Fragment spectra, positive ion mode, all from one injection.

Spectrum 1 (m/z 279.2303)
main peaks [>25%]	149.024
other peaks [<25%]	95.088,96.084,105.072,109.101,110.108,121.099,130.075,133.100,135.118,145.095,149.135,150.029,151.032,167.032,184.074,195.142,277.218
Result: Tentative composition C18H31O2+. Some main peaks are unassigned, so the spectrum may be mixed. It comes off at 7.0 min.

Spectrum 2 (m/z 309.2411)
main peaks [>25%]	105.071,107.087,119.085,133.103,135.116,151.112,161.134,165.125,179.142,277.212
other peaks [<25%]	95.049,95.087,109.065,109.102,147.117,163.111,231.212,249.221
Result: A weak lead: FA 18:3;O methyl ester, C19H32O3, [M+H]+. It comes off at 7.0 min.
Peak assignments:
m/z 95.049 C6H7O+
m/z 105.071 C8H9+
m/z 107.087 C8H11+
m/z 109.065 C7H9O+
m/z 109.102 C8H13+
m/z 119.085 C9H11+
m/z 135.116 C10H15+
m/z 147.117 C11H15+
m/z 151.112 C10H15O+
m/z 163.111 C11H15O+
m/z 179.142 C12H19O+
m/z 231.212 C17H27+ loss of C2H6O3
m/z 249.221 C17H29O+ loss of C2H4O2

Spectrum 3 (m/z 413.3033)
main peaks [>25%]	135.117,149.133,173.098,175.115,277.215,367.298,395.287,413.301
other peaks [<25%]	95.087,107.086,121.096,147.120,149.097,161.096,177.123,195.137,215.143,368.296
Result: Mass differences fit CH2O2 to 367.298. Fragments with one fitting formula: 149.133 C11H17+, 149.097 C10H13O+, 135.117 C10H15+, 121.096 C4H13N2O2+, 107.086 C8H11+, 95.087 C7H11+. No formula scored well. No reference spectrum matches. It comes off at 7.1 min.

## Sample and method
Source given for the study: animalia
Mass spectrometer: maXis
Preparation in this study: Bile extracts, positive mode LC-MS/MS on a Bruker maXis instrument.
Method: positive mode LC-MS/MS, maXis
Material: bile
Data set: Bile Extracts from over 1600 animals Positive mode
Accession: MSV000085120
